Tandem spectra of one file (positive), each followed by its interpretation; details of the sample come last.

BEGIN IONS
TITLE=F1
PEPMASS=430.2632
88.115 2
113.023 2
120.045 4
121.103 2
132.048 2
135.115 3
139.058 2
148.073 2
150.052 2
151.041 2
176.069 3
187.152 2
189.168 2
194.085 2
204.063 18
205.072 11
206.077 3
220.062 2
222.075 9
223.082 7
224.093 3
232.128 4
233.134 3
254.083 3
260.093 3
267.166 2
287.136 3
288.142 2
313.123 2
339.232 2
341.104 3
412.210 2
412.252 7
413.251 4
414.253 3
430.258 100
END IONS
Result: Ion formula C25H36NO5+; adduct and structure open. A better scan would help confirm this. Eluted at 5.7 min.

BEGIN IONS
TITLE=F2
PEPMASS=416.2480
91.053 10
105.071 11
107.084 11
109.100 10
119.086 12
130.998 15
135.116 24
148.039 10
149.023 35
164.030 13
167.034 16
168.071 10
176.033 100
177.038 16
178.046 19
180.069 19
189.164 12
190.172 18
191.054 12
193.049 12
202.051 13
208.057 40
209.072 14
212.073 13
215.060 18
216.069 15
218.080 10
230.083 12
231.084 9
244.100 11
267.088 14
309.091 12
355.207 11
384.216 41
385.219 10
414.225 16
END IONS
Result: Best ion formula, uncertain: C24H34NO5+. A better scan would help confirm this. Eluted at 5.6 min.
Peak formulas, by exact mass: m/z 91.053 C7H7+; m/z 107.084 C8H11+; m/z 109.100 C8H13+; m/z 119.086 C9H11+; m/z 130.998 C4H3O5+; m/z 135.116 C10H15+; m/z 148.039 C8H6NO2+; m/z 149.023 C8H5O3+; m/z 167.034 C8H7O4+; m/z 176.033 C9H6NO3+; m/z 189.164 C14H21+; m/z 190.172 C14H22+•; m/z 193.049 C10H9O4+; m/z 218.080 C12H12NO3+ (loss of C12H22O2); m/z 384.216 C23H30NO4+ (loss of CH4O)

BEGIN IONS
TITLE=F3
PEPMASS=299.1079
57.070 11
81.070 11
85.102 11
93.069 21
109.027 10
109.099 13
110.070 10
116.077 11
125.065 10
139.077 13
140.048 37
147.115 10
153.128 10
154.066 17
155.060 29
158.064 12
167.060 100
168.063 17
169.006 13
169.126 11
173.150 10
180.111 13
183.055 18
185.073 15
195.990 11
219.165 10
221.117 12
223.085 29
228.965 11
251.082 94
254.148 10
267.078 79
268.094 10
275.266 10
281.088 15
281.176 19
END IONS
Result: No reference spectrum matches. No confident formula. Precursor loses CH4O to 267.078. Fragments with one fitting formula: 93.069 C7H9+, 85.102 C6H13+, 81.070 C6H9+, 57.070 C4H9+. Eluted at 5.6 min.

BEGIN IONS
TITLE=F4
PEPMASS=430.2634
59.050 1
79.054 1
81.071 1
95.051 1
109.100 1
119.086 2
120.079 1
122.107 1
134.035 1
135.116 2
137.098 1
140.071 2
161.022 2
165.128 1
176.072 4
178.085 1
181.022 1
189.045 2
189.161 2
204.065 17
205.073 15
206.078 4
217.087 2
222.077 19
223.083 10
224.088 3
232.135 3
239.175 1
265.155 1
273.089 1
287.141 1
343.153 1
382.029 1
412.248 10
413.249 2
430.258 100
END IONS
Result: [M+H]+ of C25H35NO5; probably Stachybotramide, CC1CCC2C(C)(C)C(O)CCC2(C)C12Cc1c(O)cc3c(c1O2)CN(CCO)C3=O or a near isomer. Eluted at 5.8 min.
Candidates for C25H35NO5 [M+H]+, with the chance of each: 0.23 Stachybotramide, CC1CCC2C(C)(C)C(O)CCC2(C)C12Cc1c(O)cc3c(c1O2)CN(CCO)C3=O; 0.08 Stachybotrin, CC1CCC2C(C)(C)C(O)CCC2(C)C12Cc1c(O)cc(C3=NCCO3)c(CO)c1O2; 0.05 Chartarlactam H, CC1CCC2C(C)(C)C(O)CCC2(C)C12Cc1c(O)cc3c(c1O2)C(=O)N(CCO)C3; 0.05 Spirodihydrobenzofuranlactam II, CC1CCC2C(C)(C)C(O)CCC2(C)C12Cc1c(cc3c(c1O)CN(CCO)C3=O)O2; 0.59 something else
Peak formulas, by exact mass: m/z 59.050 C3H7O+; m/z 79.054 C6H7+; m/z 81.071 C6H9+; m/z 109.100 C8H13+; m/z 119.086 C9H11+; m/z 135.116 C10H15+; m/z 140.071 C7H10NO2+; m/z 165.128 C11H17O+; m/z 178.085 C10H12NO2+; m/z 204.065 C11H10NO3+; m/z 205.073 C11H11NO3+•; m/z 222.077 C11H12NO4+; m/z 223.083 C11H13NO4+•; m/z 343.153 C20H23O5+ (loss of C5H13N); m/z 412.248 C25H34NO4+ (loss of H2O); m/z 430.258 C25H36NO5+ precursor

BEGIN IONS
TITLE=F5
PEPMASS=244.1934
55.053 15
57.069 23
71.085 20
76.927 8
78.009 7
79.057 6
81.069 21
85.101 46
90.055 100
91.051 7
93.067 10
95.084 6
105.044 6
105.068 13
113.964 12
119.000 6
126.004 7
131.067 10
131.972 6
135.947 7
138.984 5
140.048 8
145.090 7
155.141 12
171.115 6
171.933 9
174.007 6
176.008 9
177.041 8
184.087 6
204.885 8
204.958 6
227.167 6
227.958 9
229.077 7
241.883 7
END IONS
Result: [M+H]+ of C13H25NO3; a weak lead is Ala-C10:0, CCCCCCCCCC(=O)NC(C)C(=O)O or something close to it. Likely class: Carboxylic acids and derivatives. Eluted at 6.7 min.
Candidates for C13H25NO3 [M+H]+, with the chance of each: 0.43 Ala-C10:0, CCCCCCCCCC(=O)NC(C)C(=O)O; 0.57 something else
Peak formulas, by exact mass: m/z 55.053 C4H7+ (loss of C9H19NO3); m/z 57.069 C4H9+ (loss of C9H17NO3); m/z 71.085 C5H11+ (loss of C8H15NO3); m/z 81.069 C6H9+ (loss of C7H17NO3); m/z 85.101 C6H13+ (loss of C7H13NO3); m/z 90.055 C3H8NO2+ (loss of C10H18O)

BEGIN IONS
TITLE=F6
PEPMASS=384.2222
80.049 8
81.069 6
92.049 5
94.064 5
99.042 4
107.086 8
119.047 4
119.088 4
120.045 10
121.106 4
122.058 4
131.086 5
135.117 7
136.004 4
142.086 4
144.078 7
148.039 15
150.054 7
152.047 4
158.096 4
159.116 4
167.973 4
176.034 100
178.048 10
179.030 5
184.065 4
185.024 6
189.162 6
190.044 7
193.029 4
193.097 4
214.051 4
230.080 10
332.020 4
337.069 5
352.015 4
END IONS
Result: Likely formula C23H29NO4 ([M+H]+, ion C23H30NO4+). A better scan would help confirm this. Eluted at 5.7 min.
Candidates, with the chance of each: 0.07 CC1CCC2C(C)(C)C(O)CCC2(C)C12Cc1c(O)cc3c(c1O2)C=NC3=O as [M+H]+ (in silico); 0.05 Chartarlactam J, CC1CCC2C(C)(C)C(O)C(O)CC2(C)C12Cc1c(O)cc3c(c1O2)CN=C3O as [M+H-H2O]+; 0.88 something else
Peak formulas, by exact mass: m/z 80.049 C5H6N+; m/z 81.069 C6H9+; m/z 92.049 C6H6N+; m/z 94.064 C6H8N+; m/z 107.086 C8H11+; m/z 120.045 C7H6NO+; m/z 131.086 C10H11+; m/z 135.117 C10H15+; m/z 148.039 C8H6NO2+; m/z 150.054 C8H8NO2+; m/z 158.096 C11H12N+; m/z 159.116 C12H15+; m/z 176.034 C9H6NO3+; m/z 178.048 C9H8NO3+; m/z 189.162 C14H21+ (loss of C9H9NO4); m/z 230.080 C13H12NO3+ (loss of C10H18O)

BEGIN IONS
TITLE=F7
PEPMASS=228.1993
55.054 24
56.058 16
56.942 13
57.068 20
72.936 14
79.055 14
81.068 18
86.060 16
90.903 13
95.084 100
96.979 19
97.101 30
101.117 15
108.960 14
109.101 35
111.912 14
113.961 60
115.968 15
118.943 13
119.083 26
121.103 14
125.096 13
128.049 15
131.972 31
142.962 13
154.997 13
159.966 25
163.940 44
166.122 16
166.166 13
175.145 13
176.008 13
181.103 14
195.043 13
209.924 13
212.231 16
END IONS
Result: Ion formula C13H26NO2+; adduct and structure open. A better scan would help confirm this. Much of the strong signal is not assigned to this ion. Eluted at 6.5 min.

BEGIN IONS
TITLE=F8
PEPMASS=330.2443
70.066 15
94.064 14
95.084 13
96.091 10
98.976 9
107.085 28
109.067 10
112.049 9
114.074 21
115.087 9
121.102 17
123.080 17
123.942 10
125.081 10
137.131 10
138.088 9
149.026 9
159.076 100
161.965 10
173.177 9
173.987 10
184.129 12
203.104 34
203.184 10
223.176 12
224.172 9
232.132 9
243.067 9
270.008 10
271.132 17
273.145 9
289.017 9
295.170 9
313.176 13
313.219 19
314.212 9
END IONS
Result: Best ion formula, uncertain: C16H32N3O4+. A better scan would help confirm this. Eluted at 5.6 min.

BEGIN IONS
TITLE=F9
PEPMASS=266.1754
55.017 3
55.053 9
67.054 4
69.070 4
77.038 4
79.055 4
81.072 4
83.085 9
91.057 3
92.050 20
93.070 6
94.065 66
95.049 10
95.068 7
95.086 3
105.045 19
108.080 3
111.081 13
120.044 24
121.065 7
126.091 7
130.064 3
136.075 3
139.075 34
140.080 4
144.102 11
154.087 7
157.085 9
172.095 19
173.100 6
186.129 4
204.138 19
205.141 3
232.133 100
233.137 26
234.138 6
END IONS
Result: Best ion formula, uncertain: C13H25NNaO3+. Another ion of the same compound would help confirm this. Eluted at 6.7 min.

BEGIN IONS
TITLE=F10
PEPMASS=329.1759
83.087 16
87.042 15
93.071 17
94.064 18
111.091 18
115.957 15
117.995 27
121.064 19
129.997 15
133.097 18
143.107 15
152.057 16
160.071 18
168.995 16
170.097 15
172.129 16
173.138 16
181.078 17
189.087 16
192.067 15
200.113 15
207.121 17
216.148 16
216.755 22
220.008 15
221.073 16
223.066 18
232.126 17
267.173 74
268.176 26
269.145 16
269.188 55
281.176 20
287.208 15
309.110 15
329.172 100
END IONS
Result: Best ion formula, uncertain: C18H26NaO4+. Another ion of the same compound would help confirm this. Much of the strong signal is not assigned to this ion. Eluted at 6.1 min.

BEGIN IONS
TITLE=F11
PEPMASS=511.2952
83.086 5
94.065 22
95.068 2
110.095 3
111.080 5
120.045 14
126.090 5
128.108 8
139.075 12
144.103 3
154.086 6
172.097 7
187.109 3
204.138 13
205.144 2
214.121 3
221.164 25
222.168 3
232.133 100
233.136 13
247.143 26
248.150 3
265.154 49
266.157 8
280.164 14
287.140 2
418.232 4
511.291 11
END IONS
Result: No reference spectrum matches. No confident formula. Fragments with one fitting formula: 128.108 C7H14NO+, 94.065 C6H8N+. Eluted at 6.3 min.

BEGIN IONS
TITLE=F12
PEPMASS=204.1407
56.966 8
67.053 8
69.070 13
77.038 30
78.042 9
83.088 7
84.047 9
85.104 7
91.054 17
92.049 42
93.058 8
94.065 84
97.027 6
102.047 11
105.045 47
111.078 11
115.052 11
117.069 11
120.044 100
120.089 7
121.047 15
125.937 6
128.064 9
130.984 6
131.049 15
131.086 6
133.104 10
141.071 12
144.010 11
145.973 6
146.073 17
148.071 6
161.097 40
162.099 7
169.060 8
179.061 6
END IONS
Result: Likely formula C13H17NO ([M+H]+, ion C13H18NO+). Eluted at 6.2 min.
Candidates for C13H17NO [M+H]+, with the chance of each: 0.07 3,4-dimethyl-N-phenylpent-3-enamide, CC(C)=C(C)CC(=O)Nc1ccccc1; 0.04 N-phenylhept-3-enamide, CCCC=CCC(=O)Nc1ccccc1; 0.89 something else
Peak formulas, by exact mass: m/z 67.053 C5H7+ (loss of C8H11NO); m/z 69.070 C5H9+ (loss of C8H9NO); m/z 77.038 C6H5+ (loss of C7H13NO); m/z 91.054 C7H7+ (loss of C6H11NO); m/z 92.049 C6H6N+ (loss of C7H12O); m/z 94.065 C6H8N+ (loss of C7H10O); m/z 102.047 C8H6+•; m/z 117.069 C9H9+ (loss of C4H9NO); m/z 120.044 C7H6NO+ (loss of C6H12); m/z 131.049 C9H7O+ (loss of C4H11N); m/z 131.086 C10H11+ (loss of C3H7NO); m/z 146.073 C10H10O+•; m/z 161.097 C11H13O+ (loss of C2H5N)

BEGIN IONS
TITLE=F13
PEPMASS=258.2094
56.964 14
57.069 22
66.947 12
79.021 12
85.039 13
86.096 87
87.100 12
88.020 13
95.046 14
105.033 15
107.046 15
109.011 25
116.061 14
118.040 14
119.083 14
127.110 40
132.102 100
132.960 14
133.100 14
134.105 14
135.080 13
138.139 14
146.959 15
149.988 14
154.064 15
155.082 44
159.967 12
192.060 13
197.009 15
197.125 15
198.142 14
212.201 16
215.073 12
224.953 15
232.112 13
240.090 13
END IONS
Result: Likely formula C14H27NO3 ([M+H]+, ion C14H28NO3+). Much of the strong signal is not assigned to this ion. Eluted at 6.6 min.

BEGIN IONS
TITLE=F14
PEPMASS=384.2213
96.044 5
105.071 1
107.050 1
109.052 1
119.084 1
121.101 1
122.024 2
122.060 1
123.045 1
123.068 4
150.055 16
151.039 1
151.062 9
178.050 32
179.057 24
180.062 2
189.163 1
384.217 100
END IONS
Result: [M+H]+ of C23H29NO4; a weak lead is Chartarlactam E, CC1CCC2C(C)(C)C(=O)CCC2(C)C12Cc1c(O)cc3c(c1O2)CNC3=O or something close to it. Eluted at 6.4 min.
Candidates for C23H29NO4 [M+H]+, with the chance of each: 0.14 Chartarlactam E, CC1CCC2C(C)(C)C(=O)CCC2(C)C12Cc1c(O)cc3c(c1O2)CNC3=O; 0.08 CC1CCC2C(C)(C)C(=O)CCC23Oc2c(cc(O)c4c2CNC4=O)CC13C; 0.06 CC1CCC2C(C)(C)C3OC3CC23Oc2c(c(O)cc4c2CNC4=O)CC13C; 0.72 something else
Peak formulas, by exact mass: m/z 96.044 C5H6NO+; m/z 121.101 C9H13+; m/z 122.024 C6H4NO2+; m/z 123.068 C7H9NO+•; m/z 150.055 C8H8NO2+; m/z 151.062 C8H9NO2+•; m/z 178.050 C9H8NO3+; m/z 179.057 C9H9NO3+•; m/z 384.217 C23H30NO4+ precursor

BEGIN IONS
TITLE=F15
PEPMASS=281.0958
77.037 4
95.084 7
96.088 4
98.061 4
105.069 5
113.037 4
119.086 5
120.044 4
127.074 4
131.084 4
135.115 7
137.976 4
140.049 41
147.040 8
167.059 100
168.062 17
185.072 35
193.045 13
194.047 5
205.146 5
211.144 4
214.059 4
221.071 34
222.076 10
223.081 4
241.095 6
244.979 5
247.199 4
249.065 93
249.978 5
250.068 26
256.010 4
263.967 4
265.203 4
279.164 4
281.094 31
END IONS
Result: Likely methyl (E)-4-oxo-4-(9H-pyrido[3,4-b]indol-1-yl)but-2-enoate, COC(=O)C=CC(=O)c1nccc2c1[nH]c1ccccc12 (C16H12N2O3, [M+H]+). Eluted at 6.2 min.
Candidates for C16H12N2O3 [M+H]+, with the chance of each: 0.71 methyl (E)-4-oxo-4-(9H-pyrido[3,4-b]indol-1-yl)but-2-enoate, COC(=O)C=CC(=O)c1nccc2c1[nH]c1ccccc12; 0.29 something else
Peak formulas, by exact mass: m/z 105.069 C8H9+ (loss of C8H4N2O3); m/z 140.049 C10H6N+ (loss of C6H7NO3); m/z 167.059 C11H7N2+ (*c1nccc2c1[nH]c1ccccc12); m/z 221.071 C14H9N2O+ (*C=CC(=O)c1nccc2c1[nH]c1ccccc12); m/z 249.065 C15H9N2O2+ (loss of CH4O); m/z 281.094 C16H13N2O3+ precursor

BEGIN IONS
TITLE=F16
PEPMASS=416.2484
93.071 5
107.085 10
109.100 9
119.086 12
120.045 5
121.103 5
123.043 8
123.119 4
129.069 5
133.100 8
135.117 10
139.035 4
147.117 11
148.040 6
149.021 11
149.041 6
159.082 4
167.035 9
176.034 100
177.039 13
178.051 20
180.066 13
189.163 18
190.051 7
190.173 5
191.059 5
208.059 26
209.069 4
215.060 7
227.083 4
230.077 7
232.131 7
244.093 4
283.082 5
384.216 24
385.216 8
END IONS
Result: Likely formula C24H33NO5 ([M+H]+, ion C24H34NO5+). Eluted at 5.7 min.
Candidates for C24H33NO5 [M+H]+, with the chance of each: 0.13 COC1NC(=O)c2cc(O)c3c(c21)OC1(C3)C(C)CCC2C(C)(C)C(O)CCC21C (in silico); 0.05 COC1NC(=O)c2cc(O)c3c(c21)OC12CCC(O)C(C)(C)C1CCC(C)C2(C)C3; 0.82 something else
Peak formulas, by exact mass: m/z 107.085 C8H11+; m/z 119.086 C9H11+; m/z 120.045 C7H6NO+; m/z 123.043 C7H7O2+; m/z 129.069 C10H9+; m/z 135.117 C10H15+; m/z 147.117 C11H15+; m/z 148.040 C8H6NO2+; m/z 176.034 C9H6NO3+; m/z 178.051 C9H8NO3+; m/z 180.066 C9H10NO3+; m/z 189.163 C14H21+; m/z 208.059 C10H10NO4+; m/z 232.131 C14H18NO2+ (loss of C10H16O3); m/z 384.216 C23H30NO4+ (loss of CH4O)

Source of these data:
Acquired on: Xevo G2 Q-Tof
Sample: run type: medium control; treatment: SAHA (HDAC inhibitor)
Project: Stachybotrys at
